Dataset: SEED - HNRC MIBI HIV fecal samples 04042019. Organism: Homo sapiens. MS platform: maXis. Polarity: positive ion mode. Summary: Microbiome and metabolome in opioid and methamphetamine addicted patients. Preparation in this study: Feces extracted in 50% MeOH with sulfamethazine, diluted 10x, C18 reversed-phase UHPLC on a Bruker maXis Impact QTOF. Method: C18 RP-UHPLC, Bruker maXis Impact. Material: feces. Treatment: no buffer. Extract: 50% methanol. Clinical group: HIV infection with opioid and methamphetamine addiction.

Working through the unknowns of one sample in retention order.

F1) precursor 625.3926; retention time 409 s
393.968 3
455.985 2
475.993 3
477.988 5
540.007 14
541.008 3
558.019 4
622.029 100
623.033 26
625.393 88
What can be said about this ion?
The ion is C32H58NaO10+. Another ion of the same compound would help confirm this. Much of the strong signal is not assigned to this ion.

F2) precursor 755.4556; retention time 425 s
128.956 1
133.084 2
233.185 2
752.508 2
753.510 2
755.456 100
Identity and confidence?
The ion is C38H68NaO13+. Another ion of the same compound would help confirm this.

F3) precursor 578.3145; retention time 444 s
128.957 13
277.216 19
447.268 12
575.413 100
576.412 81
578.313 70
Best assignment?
Best ion formula, uncertain: C29H49NNaO7S+. Another ion of the same compound would help confirm this. Much of the strong signal is not assigned to this ion.
